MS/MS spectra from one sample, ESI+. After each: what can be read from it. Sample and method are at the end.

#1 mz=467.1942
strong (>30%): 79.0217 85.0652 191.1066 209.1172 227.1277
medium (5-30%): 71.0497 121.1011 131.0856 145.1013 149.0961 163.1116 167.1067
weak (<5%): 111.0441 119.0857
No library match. Ranked ion formulas (unconfirmed): C20H35O10S+ (score 0.19, explains 97%). Fragments with one fitting formula: 167.1067 C10H15O2+, 163.1116 C11H15O+, 149.0961 C10H13O+, 145.1013 C11H13+, 131.0856 C10H11+, 121.1011 C9H13+, 85.0652 C5H9O+.

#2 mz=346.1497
strong (>30%): 85.0289 [C4H5O2+] 97.0285 [C5H5O2+] 107.0494 [C7H7O+] 121.0650 [C8H9O+] 145.0496 [C6H9O4+] 149.0599 [C9H9O2+ (loss of C6H15NO6)]
Tentatively O=C(O)CCc1ccc(OC2OC(CO)C(O)C(O)C2O)cc1 or a related isomer (C15H20O8, [M+NH4]+). Class: Organooxygen compounds.
Candidates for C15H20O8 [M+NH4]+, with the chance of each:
  O=C(O)CCc1ccc(OC2OC(CO)C(O)C(O)C2O)cc1: 0.55
  COC(=O)Cc1ccc(OC2OC(CO)C(O)C(O)C2O)cc1: 0.11
  Dihydromelilotoside, O=C(O)CCc1ccccc1OC1OC(CO)C(O)C(O)C1O: 0.04
  none of these: 0.30

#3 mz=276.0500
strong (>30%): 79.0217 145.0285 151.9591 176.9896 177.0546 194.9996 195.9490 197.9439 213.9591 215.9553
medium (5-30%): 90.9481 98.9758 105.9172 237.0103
Likely inorganic or metal-containing ion.

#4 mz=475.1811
strong (>30%): 177.0546 [C10H9O3+]
medium (5-30%): 145.0284 [C9H5O2+]
The ion is C21H31O12+. Class: Fatty Acyls.

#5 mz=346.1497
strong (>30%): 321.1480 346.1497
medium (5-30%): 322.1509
The ion is C15H24NO8+. This scan alone may not settle the call. Some main peaks are unassigned, so the spectrum may be mixed.

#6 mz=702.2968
strong (>30%): 219.1015 [C13H15O3+]
medium (5-30%): 92.0298 189.0911 [C12H13O2+]
Tentatively Clemastanin B, COc1cc(CC2COC(c3ccc(OC4OC(CO)C(O)C(O)C4O)c(OC)c3)C2CO)ccc1OC1OC(CO)C(O)C(O)C1O or a related isomer (C32H44O16, [M+NH4]+). Class: Lignan glycosides.
Candidates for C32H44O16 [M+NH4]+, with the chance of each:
  Clemastanin B, COc1cc(CC2COC(c3ccc(OC4OC(CO)C(O)C(O)C4O)c(OC)c3)C2CO)ccc1OC1OC(CO)C(O)C(O)C1O: 0.51
  COc1cc2c(cc1O)C(c1cc(OC)c(O)c(OC)c1)C(COC1OC(CO)C(O)C(O)C1OC1OCC(O)(CO)C1O)C(CO)C2: 0.07
  COc1cc(O)c2c(c1)CC(CO)C(COC1OC(CO)C(O)C(O)C1OC1OC(CO)C(O)C(O)C1O)C2c1ccc(O)c(OC)c1: 0.07
  COc1cc(CC2COC(c3ccc(OC4OC(CO)C(O)C(OC5OC(CO)C(O)C(O)C5O)C4O)c(OC)c3)C2CO)ccc1O: 0.04
  COc1cc(C2c3cc(O)c(OC)cc3CC(CO)C2COC2OC(CO)C(O)C(O)C2OC2OC(CO)C(O)C(O)C2O)ccc1O: 0.04
  none of these: 0.27

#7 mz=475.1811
strong (>30%): 145.0284 [C9H5O2+] 177.0546 [C10H9O3+]
medium (5-30%): 339.1089
Likely formula C21H30O12 ([M+H]+, ion C21H31O12+). Class: Fatty Acyls.

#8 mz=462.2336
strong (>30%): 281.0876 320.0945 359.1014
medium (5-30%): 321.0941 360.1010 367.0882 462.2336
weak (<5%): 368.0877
The ion is C21H36NO10+. This scan alone may not settle the call. Some main peaks are unassigned, so the spectrum may be mixed.

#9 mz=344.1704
strong (>30%): 147.0805 [C10H11O+ (loss of C6H15NO6)] 165.0909 [C10H13O2+ (loss of C6H13NO5)]
medium (5-30%): 85.0288 [C4H5O2+]
The ion is C16H26NO7+.

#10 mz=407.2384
strong (>30%): 98.9841 164.1069 [C10H14NO+] 230.1388 [C11H20NO4+ (loss of C7H15NO4)] 323.1958 [C17H27N2O4+ (loss of CH8O4)] 371.2181 [C18H31N2O6+ (loss of 2 H2O)]
Tentative composition C18H35N2O8+. This ion alone may not settle the call.

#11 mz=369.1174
strong (>30%): 145.0279 [C9H5O2+] 177.0543 [C10H9O3+ (loss of C7H12O6)]
medium (5-30%): 92.0284
[M+H]+ of C17H20O9; probably 3-O-Feruloylquinic acid, COc1cc(C=CC(=O)OC2CC(O)(C(=O)O)CC(O)C2O)ccc1O or a near isomer.
Candidates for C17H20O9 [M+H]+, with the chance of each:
  3-O-Feruloylquinic acid, COc1cc(C=CC(=O)OC2CC(O)(C(=O)O)CC(O)C2O)ccc1O: 0.22
  none of these: 0.78

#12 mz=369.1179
strong (>30%): 145.0287 [C9H5O2+] 177.0545 [C10H9O3+ (loss of C7H12O6)]
medium (5-30%): 92.0300
[M+H]+ of C17H20O9; probably 3-O-Feruloylquinic acid, COc1cc(C=CC(=O)OC2CC(O)(C(=O)O)CC(O)C2O)ccc1O or a near isomer.
Candidates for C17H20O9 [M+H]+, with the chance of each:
  3-O-Feruloylquinic acid, COc1cc(C=CC(=O)OC2CC(O)(C(=O)O)CC(O)C2O)ccc1O: 0.22
  none of these: 0.78

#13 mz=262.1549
strong (>30%): 70.0659 [C4H8N+ (loss of C10H12N2O2)] 230.1298 [C13H16N3O+ (loss of CH4O)] 262.1559 [C14H20N3O2+ (precursor)]
medium (5-30%): 193.9628 238.9593
Likely formula C14H19N3O2 ([M+H]+, ion C14H20N3O2+).

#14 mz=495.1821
strong (>30%): 85.0288 [C4H5O2+] 154.0500 [C7H8NO3+]
medium (5-30%): 145.0495 [C6H9O4+]
Tentative composition C19H31N2O13+.
Candidates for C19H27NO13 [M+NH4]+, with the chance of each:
  Nc1ccc(OC2(CO)OC(CO)C(OC3OC(CO)C(O)C(O)C3O)C2O)c(C(=O)O)c1: 0.14
  none of these: 0.86

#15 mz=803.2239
strong (>30%): 333.0602 [C16H13O8+] 495.1121 [C22H23O13+]
medium (5-30%): 92.0253 [C6H4O+•]
Likely formula C34H42O22 ([M+H]+, ion C34H43O22+). Class: Flavonoids.

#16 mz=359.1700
strong (>30%): 197.1171 [C11H17O3+ (loss of C6H10O5)]
medium (5-30%): 135.1172 [C10H15+] 179.1067 [C11H15O2+ (loss of C6H12O6)]
Likely formula C17H26O8 ([M+H]+, ion C17H27O8+).
Candidates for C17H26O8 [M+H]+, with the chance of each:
  CC1(C)CC(OC2OC(CO)C(O)C(O)C2O)CC2(C)OC(=O)C=C12: 0.31
  none of these: 0.69

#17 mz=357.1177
strong (>30%): 145.0283 [C9H5O2+] 177.0547 [C10H9O3+ (loss of C6H12O6)]
medium (5-30%): 237.0443
Tentatively Feruloyl Hexoside, COc1cc(C=CC(=O)OC2OC(CO)C(O)C(O)C2O)ccc1O or a related isomer (C16H20O9, [M+H]+). Class: Cinnamic acids and derivatives.
Candidates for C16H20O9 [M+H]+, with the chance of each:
  Feruloyl Hexoside, COc1cc(C=CC(=O)OC2OC(CO)C(O)C(O)C2O)ccc1O: 0.60
  HY-N2723, COc1cc(C=CC(=O)OCC2OC(O)C(O)C(O)C2O)ccc1O: 0.06
  none of these: 0.34

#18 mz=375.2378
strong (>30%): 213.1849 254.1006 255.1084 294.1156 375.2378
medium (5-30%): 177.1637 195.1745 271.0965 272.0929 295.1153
Likely formula C19H34O7 ([M+H]+, ion C19H35O7+). Some main peaks are unassigned, so the spectrum may be mixed.

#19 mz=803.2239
strong (>30%): 333.0606 [C16H13O8+] 495.1136 [C22H23O13+]
Likely formula C34H42O22 ([M+H]+, ion C34H43O22+). Class: Flavonoids.

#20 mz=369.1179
strong (>30%): 145.0283 [C9H5O2+] 177.0544 [C10H9O3+ (loss of C7H12O6)]
weak (<5%): 117.0331
[M+H]+ of C17H20O9; probably 3-O-Feruloylquinic acid, COc1cc(C=CC(=O)OC2CC(O)(C(=O)O)CC(O)C2O)ccc1O or a near isomer.
Candidates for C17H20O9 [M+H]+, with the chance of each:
  3-O-Feruloylquinic acid, COc1cc(C=CC(=O)OC2CC(O)(C(=O)O)CC(O)C2O)ccc1O: 0.32
  Methyl chlorogenate, COC(=O)C1(O)CC(O)C(O)C(OC(=O)C=Cc2ccc(O)c(O)c2)C1: 0.27
  4-Feruloylquinic acid, COc1cc(C=CC(=O)OC2C(O)CC(O)(C(=O)O)CC2O)ccc1O: 0.17
  COC(=O)C1OCC(OC(=O)C=Cc2ccc(O)c(OC)c2)C(O)C1O: 0.03
  none of these: 0.21

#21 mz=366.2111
strong (>30%): 92.0265 [C6H4O+•] 151.1119 [C10H15O+] 169.1219 [C10H17O2+ (loss of C6H15NO6)]
Tentative composition C16H32NO8+. This scan alone may not settle the call.

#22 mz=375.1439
strong (>30%): 137.0598 [C8H9O2+]
medium (5-30%): 92.0295 345.1320
Likely formula C20H22O7 ([M+H]+, ion C20H23O7+).
Candidates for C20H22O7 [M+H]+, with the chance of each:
  Hydroxymatairesinol, COc1cc(CC2C(=O)OCC2C(O)c2ccc(O)c(OC)c2)ccc1O: 0.16
  Nortrachelogenin, COc1cc(CC2COC(=O)C2(O)Cc2ccc(O)c(OC)c2)ccc1O: 0.10
  none of these: 0.74

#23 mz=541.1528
strong (>30%): 92.0286 379.1003 [C16H20NaO9+ (loss of C6H10O5)] 541.1504 [C22H30NaO14+ (precursor)]
Likely formula C22H30O14 ([M+Na]+, ion C22H30NaO14+). This ion alone may not settle the call.

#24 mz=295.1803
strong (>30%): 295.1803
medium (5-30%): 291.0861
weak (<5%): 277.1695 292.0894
Tentative composition C19H23N2O+.

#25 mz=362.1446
strong (>30%): 327.1079 [C15H19O8+ (loss of H2O + NH3)]
medium (5-30%): 309.0970 [C15H17O7+ (loss of 2 H2O + NH3)]
Tentative composition C15H24NO9+. This scan alone may not settle the call.

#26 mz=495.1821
strong (>30%): 92.0262 [C6H4O+•] 154.0498 [C7H8NO3+]
medium (5-30%): 85.0287 [C4H5O2+]
Tentative composition C19H31N2O13+.
Candidates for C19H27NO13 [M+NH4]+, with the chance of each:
  Nc1ccc(OC2(CO)OC(CO)C(OC3OC(CO)C(O)C(O)C3O)C2O)c(C(=O)O)c1: 0.14
  none of these: 0.86

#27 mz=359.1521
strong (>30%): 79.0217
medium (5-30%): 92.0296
Tentative composition C16H24NO8+. What was isolated is the M+1 isotope of that ion.

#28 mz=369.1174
strong (>30%): 145.0282 [C9H5O2+] 177.0544 [C10H9O3+ (loss of C7H12O6)]
[M+H]+ of C17H20O9; probably 3-O-Feruloylquinic acid, COc1cc(C=CC(=O)OC2CC(O)(C(=O)O)CC(O)C2O)ccc1O or a near isomer.
Candidates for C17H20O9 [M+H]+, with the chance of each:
  3-O-Feruloylquinic acid, COc1cc(C=CC(=O)OC2CC(O)(C(=O)O)CC(O)C2O)ccc1O: 0.21
  none of these: 0.79

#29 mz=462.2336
strong (>30%): 219.1388 [C14H19O2+] 265.1444 [C15H21O4+ (loss of C6H15NO6)] 283.1533 [C15H23O5+ (loss of C6H13NO5)]
Likely formula C21H32O10 ([M+NH4]+, ion C21H36NO10+).
Candidates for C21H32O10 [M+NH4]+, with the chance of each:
  CC(COC1OC(CO)C(O)C(O)C1O)=C1CCC23COC(C2)C(O)(C(=O)O)CCC13: 0.14
  none of these: 0.86
